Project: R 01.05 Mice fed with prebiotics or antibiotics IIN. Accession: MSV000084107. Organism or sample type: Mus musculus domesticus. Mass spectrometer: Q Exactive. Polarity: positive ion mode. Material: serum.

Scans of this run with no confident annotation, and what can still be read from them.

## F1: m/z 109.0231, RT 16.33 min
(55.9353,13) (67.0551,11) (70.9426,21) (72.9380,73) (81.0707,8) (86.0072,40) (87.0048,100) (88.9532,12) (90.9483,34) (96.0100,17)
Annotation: No annotation.

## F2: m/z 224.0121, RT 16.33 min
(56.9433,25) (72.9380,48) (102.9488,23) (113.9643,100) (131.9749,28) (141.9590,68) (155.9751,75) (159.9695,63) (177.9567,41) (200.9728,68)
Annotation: Reads as inorganic or metal-containing ion. Confidence 0.80.

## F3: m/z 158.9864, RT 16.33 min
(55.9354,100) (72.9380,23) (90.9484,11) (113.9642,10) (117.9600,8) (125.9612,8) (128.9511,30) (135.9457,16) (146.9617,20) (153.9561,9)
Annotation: Reads as inorganic or metal-containing ion. Confidence 0.80.

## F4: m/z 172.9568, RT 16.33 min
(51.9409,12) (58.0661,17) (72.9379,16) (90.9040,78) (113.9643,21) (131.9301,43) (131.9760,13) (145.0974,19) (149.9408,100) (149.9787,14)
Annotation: Reads as inorganic or metal-containing ion. Confidence 0.80.

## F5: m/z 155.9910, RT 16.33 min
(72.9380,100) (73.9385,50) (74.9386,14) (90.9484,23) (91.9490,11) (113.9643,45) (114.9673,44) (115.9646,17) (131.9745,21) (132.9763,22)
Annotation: Reads as inorganic or metal-containing ion. Confidence 0.80.

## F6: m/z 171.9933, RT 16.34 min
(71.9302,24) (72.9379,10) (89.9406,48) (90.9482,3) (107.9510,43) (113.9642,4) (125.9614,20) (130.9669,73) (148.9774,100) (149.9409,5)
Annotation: Reads as inorganic or metal-containing ion. Confidence 0.80.

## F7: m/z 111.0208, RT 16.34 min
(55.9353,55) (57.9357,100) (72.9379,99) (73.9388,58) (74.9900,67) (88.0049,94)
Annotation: Reads as inorganic or metal-containing ion. Confidence 0.80.

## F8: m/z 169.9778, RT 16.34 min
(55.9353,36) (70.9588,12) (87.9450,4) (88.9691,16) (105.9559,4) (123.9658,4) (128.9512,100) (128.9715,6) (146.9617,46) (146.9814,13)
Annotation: Reads as inorganic or metal-containing ion. Confidence 0.80.
